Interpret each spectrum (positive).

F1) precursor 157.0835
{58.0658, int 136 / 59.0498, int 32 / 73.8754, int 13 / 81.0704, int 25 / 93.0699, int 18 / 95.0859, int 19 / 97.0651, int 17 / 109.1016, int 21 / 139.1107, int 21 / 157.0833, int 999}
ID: Fragments with one fitting formula: 59.0498 C3H7O+. No formula scored well. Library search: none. Retention 806 s.

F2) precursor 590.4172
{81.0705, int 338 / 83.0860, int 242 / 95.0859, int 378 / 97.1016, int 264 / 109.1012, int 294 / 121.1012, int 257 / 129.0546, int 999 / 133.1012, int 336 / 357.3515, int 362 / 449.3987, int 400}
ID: Best ion formula, uncertain: C31H61NO7P+. Class: Glycerophospholipids. (p = 0.90). Retention 806 s.
Peaks: 449.3987 C29H53O3+; 357.3515 C26H45+; 133.1012 C10H13+; 129.0546 C6H9O3+; 121.1012 C9H13+; 109.1012 C8H13+; 97.1016 C7H13+; 95.0859 C7H11+; 83.0860 C6H11+; 81.0705 C6H9+

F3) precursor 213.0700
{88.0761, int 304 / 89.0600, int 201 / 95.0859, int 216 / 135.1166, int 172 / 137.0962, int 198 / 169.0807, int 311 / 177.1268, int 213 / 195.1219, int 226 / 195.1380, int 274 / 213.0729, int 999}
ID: Mass differences fit CO2 to 169.0807. Fragments with one fitting formula: 95.0859 C7H11+, 88.0761 C4H10NO+. No formula scored well. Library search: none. Retention 807 s.

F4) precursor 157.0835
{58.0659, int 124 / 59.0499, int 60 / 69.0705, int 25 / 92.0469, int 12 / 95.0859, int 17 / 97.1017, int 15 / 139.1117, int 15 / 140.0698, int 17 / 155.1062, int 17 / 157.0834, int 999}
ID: Best ion formula, uncertain: C6H14NaO3+. The call may need more than this one scan. Retention 807 s.

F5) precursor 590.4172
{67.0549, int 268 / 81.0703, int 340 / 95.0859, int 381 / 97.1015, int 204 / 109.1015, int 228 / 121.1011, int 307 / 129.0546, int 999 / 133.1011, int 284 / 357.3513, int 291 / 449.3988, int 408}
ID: Best ion formula, uncertain: C31H61NO7P+. Class: Glycerophospholipids. (p = 0.90). Retention 807 s.
Peaks: 449.3988 C29H53O3+; 357.3513 C26H45+; 133.1011 C10H13+; 129.0546 C6H9O3+; 121.1011 C9H13+; 109.1015 C8H13+; 97.1015 C7H13+; 95.0859 C7H11+; 81.0703 C6H9+; 67.0549 C5H7+

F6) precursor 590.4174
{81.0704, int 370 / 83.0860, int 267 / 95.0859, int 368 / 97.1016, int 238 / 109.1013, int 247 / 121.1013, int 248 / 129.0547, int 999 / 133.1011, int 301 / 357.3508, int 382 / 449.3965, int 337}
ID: Best ion formula, uncertain: C31H61NO7P+. Class: Glycerophospholipids. (p = 0.90). Retention 808 s.
Peaks: 357.3508 C26H45+; 133.1011 C10H13+; 129.0547 C6H9O3+; 121.1013 C9H13+; 109.1013 C8H13+; 97.1016 C7H13+; 95.0859 C7H11+; 83.0860 C6H11+; 81.0704 C6H9+

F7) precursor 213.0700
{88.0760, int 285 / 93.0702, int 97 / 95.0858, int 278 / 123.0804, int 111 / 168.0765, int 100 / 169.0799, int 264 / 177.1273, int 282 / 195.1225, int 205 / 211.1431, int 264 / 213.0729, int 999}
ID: Mass differences fit CO2 to 169.0799. Fragments with one fitting formula: 95.0858 C7H11+, 93.0702 C7H9+, 88.0760 C4H10NO+. No formula scored well. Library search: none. Retention 808 s.

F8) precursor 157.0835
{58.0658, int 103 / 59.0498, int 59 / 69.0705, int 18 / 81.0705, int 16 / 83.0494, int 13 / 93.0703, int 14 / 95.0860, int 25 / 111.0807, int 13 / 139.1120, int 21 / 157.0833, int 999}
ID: Best ion formula, uncertain: C6H14NaO3+. The call may need more than this one scan. Retention 808 s.

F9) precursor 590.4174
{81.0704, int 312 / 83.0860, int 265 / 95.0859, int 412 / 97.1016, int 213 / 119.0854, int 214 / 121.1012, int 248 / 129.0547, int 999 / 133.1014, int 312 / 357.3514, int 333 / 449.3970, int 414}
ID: C31H61NO7P+; most likely C31H60NO7P as [M+H]+. No structure assigned. Class: Glycerophospholipids. (p = 0.90). Retention 808 s.
Peaks: 357.3514 C26H45+; 133.1014 C10H13+; 129.0547 C6H9O3+; 121.1012 C9H13+; 119.0854 C9H11+; 97.1016 C7H13+; 95.0859 C7H11+; 83.0860 C6H11+; 81.0704 C6H9+

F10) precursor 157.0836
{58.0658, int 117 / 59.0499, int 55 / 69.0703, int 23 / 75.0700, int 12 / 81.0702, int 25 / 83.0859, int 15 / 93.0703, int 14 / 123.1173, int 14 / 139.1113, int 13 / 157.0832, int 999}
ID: Best ion formula, uncertain: C6H14NaO3+. The call may need more than this one scan. Retention 810 s.

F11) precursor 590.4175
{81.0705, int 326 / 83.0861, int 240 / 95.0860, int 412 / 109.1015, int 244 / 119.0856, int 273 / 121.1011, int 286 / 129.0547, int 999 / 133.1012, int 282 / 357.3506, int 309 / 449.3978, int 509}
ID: Best ion formula, uncertain: C31H61NO7P+. (p = 0.90). Retention 810 s.
Peaks: 449.3978 C29H53O3+; 133.1012 C10H13+; 129.0547 C6H9O3+; 121.1011 C9H13+; 119.0856 C9H11+; 109.1015 C8H13+; 95.0860 C7H11+; 83.0861 C6H11+; 81.0705 C6H9+

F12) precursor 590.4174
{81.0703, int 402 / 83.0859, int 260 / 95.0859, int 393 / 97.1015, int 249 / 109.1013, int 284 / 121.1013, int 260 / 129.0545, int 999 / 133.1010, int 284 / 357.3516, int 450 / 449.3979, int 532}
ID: Best ion formula, uncertain: C31H61NO7P+. Class: Glycerophospholipids. (p = 0.90). Retention 811 s.
Peaks: 449.3979 C29H53O3+; 357.3516 C26H45+; 133.1010 C10H13+; 129.0545 C6H9O3+; 121.1013 C9H13+; 109.1013 C8H13+; 97.1015 C7H13+; 95.0859 C7H11+; 83.0859 C6H11+; 81.0703 C6H9+

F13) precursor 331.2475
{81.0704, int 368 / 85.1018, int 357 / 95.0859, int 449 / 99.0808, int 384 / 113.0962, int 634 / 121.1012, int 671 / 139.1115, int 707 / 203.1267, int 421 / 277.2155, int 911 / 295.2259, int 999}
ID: C18H35O5+; most likely C18H34O5 as [M+H]+. No structure assigned. (p = 0.97). Retention 811 s.
Peaks: 277.2155 C18H29O2+; 139.1115 C9H15O+; 121.1012 C9H13+; 113.0962 C7H13O+; 99.0808 C6H11O+; 95.0859 C7H11+; 85.1018 C6H13+; 81.0704 C6H9+

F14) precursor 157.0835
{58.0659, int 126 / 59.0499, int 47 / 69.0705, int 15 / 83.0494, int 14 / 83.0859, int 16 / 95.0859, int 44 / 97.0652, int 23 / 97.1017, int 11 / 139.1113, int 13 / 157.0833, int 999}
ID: Best ion formula, uncertain: C6H14NaO3+. The call may need more than this one scan. Retention 812 s.

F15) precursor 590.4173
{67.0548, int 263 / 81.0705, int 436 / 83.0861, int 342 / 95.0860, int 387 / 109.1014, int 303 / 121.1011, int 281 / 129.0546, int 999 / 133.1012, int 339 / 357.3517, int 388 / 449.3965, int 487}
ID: C31H61NO7P+; most likely C31H60NO7P as [M+H]+. No structure assigned. Class: Glycerophospholipids. (p = 0.90). Retention 812 s.
Peaks: 357.3517 C26H45+; 133.1012 C10H13+; 129.0546 C6H9O3+; 121.1011 C9H13+; 109.1014 C8H13+; 95.0860 C7H11+; 83.0861 C6H11+; 81.0705 C6H9+; 67.0548 C5H7+

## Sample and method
MS platform: Q Exactive
Preparation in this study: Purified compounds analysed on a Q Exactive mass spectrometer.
Method: Q Exactive
Run type: standard
Material: cyclotheonamide
Title: Theonella swinhoei standards
Accession: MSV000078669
